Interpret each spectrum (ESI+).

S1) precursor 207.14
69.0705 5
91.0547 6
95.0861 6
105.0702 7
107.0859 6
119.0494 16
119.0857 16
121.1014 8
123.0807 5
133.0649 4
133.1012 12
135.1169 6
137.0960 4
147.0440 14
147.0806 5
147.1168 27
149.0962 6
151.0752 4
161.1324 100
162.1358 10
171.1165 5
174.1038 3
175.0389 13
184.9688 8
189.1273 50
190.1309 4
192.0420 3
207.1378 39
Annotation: Fragments with one fitting formula: 149.0962 C10H13O+, 135.1169 C10H15+, 119.0857 C9H11+, 107.0859 C8H11+, 105.0702 C8H9+, 95.0861 C7H11+, 91.0547 C7H7+. Elutes at 1.8 min.

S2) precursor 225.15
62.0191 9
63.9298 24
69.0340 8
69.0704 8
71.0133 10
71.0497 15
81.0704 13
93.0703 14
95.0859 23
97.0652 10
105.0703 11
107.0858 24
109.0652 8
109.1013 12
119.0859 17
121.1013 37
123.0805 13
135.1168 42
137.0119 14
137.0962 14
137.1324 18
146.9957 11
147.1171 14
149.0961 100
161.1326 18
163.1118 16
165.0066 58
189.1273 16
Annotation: Fragments with one fitting formula: 163.1118 C11H15O+, 161.1326 C12H17+, 149.0961 C10H13O+, 147.1171 C11H15+, 137.1324 C10H17+, 137.0962 C9H13O+, 135.1168 C10H15+, 123.0805 C8H11O+, 119.0859 C9H11+, 109.1013 C8H13+, 109.0652 C7H9O+, 107.0858 C8H11+, 105.0703 C8H9+, 97.0652 C6H9O+, 95.0859 C7H11+, 93.0703 C7H9+, 81.0704 C6H9+, 71.0497 C4H7O+, 71.0133 C3H3O2+, 69.0704 C5H9+, 69.0340 C4H5O+. Elutes at 1.8 min.

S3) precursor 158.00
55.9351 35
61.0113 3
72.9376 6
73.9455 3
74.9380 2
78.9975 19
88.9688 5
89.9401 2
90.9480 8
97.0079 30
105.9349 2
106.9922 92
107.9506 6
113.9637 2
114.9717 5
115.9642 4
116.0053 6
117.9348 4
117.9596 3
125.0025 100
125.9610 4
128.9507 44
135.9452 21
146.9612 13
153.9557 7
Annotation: Likely inorganic or metal-containing ion. Confidence 0.80. Elutes at 1.8 min.

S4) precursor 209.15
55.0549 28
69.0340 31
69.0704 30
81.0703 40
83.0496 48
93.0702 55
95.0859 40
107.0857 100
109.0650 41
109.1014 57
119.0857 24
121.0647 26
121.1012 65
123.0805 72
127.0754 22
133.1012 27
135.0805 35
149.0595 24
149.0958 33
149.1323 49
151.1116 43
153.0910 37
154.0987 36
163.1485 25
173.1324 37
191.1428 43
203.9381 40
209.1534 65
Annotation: Fragments with one fitting formula: 69.0704 C5H9+, 55.0549 C4H7+. Elutes at 1.8 min.

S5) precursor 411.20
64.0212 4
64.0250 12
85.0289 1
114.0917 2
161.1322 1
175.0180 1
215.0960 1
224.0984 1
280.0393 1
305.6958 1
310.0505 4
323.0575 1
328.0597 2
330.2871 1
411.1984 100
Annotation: Fragments with one fitting formula: 114.0917 C6H12NO+, 85.0289 C4H5O2+. Elutes at 1.9 min.

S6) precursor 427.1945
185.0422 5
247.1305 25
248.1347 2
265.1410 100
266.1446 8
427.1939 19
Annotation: No confident match or formula. Elutes at 1.9 min.

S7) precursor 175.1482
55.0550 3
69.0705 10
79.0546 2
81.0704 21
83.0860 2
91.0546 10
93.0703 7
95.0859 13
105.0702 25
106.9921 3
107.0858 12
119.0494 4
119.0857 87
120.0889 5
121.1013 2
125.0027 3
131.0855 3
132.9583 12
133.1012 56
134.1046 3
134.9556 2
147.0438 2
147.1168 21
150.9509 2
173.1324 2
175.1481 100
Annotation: Fragments with one fitting formula: 147.1168 C11H15+, 119.0857 C9H11+, 107.0858 C8H11+, 105.0702 C8H9+, 95.0859 C7H11+, 93.0703 C7H9+, 91.0546 C7H7+, 81.0704 C6H9+, 69.0705 C5H9+. Elutes at 1.9 min.

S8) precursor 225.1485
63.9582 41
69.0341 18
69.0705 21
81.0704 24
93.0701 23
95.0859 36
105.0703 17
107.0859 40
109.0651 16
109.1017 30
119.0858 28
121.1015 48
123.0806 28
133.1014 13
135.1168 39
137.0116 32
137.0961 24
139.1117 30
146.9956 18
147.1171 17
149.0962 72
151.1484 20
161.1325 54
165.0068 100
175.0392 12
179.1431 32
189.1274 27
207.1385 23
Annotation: Fragments with one fitting formula: 161.1325 C12H17+, 151.1484 C11H19+, 149.0962 C10H13O+, 147.1171 C11H15+, 139.1117 C9H15O+, 137.0961 C9H13O+, 135.1168 C10H15+, 123.0806 C8H11O+, 119.0858 C9H11+, 109.1017 C8H13+, 109.0651 C7H9O+, 107.0859 C8H11+, 105.0703 C8H9+, 95.0859 C7H11+, 93.0701 C7H9+, 81.0704 C6H9+, 69.0705 C5H9+, 69.0341 C4H5O+. Elutes at 1.9 min.

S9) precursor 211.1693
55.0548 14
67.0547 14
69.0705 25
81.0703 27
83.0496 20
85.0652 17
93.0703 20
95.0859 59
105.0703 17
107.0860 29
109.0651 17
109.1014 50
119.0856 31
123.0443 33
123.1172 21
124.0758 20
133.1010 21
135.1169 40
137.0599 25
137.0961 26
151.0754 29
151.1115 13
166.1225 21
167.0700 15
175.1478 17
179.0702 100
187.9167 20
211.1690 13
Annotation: Fragments with one fitting formula: 137.0961 C9H13O+, 135.1169 C10H15+, 123.1172 C9H15+, 109.1014 C8H13+, 109.0651 C7H9O+, 107.0860 C8H11+, 95.0859 C7H11+, 93.0703 C7H9+, 85.0652 C5H9O+, 83.0496 C5H7O+, 81.0703 C6H9+, 69.0705 C5H9+, 67.0547 C5H7+, 55.0548 C4H7+. Elutes at 1.9 min.

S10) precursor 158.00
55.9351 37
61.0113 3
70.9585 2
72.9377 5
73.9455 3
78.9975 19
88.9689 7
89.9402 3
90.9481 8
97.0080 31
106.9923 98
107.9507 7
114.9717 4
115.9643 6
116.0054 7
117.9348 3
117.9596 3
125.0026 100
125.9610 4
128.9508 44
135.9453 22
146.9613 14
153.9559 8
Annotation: Likely inorganic or metal-containing ion. Confidence 0.80. Elutes at 1.9 min.

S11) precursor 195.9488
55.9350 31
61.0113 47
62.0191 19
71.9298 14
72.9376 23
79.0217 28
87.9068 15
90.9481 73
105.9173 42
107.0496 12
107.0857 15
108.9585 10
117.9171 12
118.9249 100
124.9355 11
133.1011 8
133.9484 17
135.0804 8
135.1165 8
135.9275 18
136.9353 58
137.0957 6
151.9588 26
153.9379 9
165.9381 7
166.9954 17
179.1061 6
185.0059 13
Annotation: Likely inorganic or metal-containing ion. Confidence 0.80. Elutes at 1.9 min.

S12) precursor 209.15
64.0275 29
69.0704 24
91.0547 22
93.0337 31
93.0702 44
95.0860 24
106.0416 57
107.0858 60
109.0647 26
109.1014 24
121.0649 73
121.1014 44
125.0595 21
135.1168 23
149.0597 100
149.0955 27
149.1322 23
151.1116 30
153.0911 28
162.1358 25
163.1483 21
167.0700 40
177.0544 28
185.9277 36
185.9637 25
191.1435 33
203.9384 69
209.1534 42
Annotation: Fragments with one fitting formula: 69.0704 C5H9+. Elutes at 1.9 min.

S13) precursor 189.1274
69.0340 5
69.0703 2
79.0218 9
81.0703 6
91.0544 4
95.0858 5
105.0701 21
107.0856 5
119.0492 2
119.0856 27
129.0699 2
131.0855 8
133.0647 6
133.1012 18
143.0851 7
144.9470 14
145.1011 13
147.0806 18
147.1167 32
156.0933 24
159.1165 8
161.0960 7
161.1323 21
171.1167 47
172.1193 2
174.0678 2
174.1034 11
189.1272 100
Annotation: Fragments with one fitting formula: 171.1167 C13H15+, 161.1323 C12H17+, 161.0960 C11H13O+, 147.1167 C11H15+, 145.1011 C11H13+, 131.0855 C10H11+, 129.0699 C10H9+, 119.0856 C9H11+, 107.0856 C8H11+, 105.0701 C8H9+, 95.0858 C7H11+, 91.0544 C7H7+, 81.0703 C6H9+, 69.0340 C4H5O+. Elutes at 1.9 min.

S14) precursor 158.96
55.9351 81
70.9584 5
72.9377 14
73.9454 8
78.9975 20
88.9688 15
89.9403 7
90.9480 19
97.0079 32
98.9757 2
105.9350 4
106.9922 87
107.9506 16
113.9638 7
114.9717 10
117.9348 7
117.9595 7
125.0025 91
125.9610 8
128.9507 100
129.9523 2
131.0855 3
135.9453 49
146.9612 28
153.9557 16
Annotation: Likely inorganic or metal-containing ion. Confidence 0.80. Elutes at 1.9 min.

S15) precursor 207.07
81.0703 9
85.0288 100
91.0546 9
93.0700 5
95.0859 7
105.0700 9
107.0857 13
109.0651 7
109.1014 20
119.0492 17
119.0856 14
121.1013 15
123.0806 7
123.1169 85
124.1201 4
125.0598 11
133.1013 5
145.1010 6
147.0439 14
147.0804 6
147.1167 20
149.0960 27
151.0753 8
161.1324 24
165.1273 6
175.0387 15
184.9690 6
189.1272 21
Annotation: Fragments with one fitting formula: 147.0804 C10H11O+, 145.1010 C11H13+, 119.0856 C9H11+, 109.1014 C8H13+, 105.0700 C8H9+, 95.0859 C7H11+, 91.0546 C7H7+, 85.0288 C4H5O2+, 81.0703 C6H9+. Elutes at 1.9 min.

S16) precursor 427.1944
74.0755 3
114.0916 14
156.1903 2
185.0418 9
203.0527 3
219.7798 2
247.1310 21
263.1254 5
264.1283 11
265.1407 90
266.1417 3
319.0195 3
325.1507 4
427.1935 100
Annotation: Fragments with one fitting formula: 114.0916 C6H12NO+. Elutes at 1.9 min.

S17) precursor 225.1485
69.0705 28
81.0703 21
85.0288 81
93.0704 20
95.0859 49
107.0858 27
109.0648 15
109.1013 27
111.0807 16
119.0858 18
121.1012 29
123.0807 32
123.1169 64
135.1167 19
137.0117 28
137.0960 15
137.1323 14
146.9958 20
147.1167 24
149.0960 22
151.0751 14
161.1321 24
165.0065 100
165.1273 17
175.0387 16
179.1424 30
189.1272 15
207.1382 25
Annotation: Fragments with one fitting formula: 165.1273 C11H17O+, 149.0960 C10H13O+, 147.1167 C11H15+, 137.1323 C10H17+, 137.0960 C9H13O+, 135.1167 C10H15+, 123.1169 C9H15+, 123.0807 C8H11O+, 119.0858 C9H11+, 111.0807 C7H11O+, 109.1013 C8H13+, 109.0648 C7H9O+, 107.0858 C8H11+, 95.0859 C7H11+, 93.0704 C7H9+, 85.0288 C4H5O2+, 81.0703 C6H9+, 69.0705 C5H9+. Elutes at 1.9 min.

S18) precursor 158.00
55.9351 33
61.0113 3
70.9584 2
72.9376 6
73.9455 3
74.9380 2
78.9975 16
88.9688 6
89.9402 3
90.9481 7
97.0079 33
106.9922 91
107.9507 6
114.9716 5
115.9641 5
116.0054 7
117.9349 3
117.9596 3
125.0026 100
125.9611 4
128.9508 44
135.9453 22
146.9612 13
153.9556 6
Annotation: Likely inorganic or metal-containing ion. Confidence 0.80. Elutes at 1.9 min.

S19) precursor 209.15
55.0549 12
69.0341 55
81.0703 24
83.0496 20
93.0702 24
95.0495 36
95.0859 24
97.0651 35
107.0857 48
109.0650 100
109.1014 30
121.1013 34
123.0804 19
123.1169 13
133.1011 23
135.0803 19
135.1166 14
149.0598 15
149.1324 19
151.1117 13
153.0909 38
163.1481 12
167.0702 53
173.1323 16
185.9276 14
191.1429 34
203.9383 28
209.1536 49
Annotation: Fragments with one fitting formula: 55.0549 C4H7+. Elutes at 2.0 min.

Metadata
Organism or sample type: Euphorbiaceae
MS platform: Q-Exactive Plus
Preparation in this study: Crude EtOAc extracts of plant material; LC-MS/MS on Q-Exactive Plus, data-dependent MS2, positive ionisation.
Material: plant crude extract
Extract: ethyl acetate
Method: Q-Exactive Plus, ddMS2, positive mode
Setting: New Caledonia
Study: New Caledonian Euphorbiaceae part2
MassIVE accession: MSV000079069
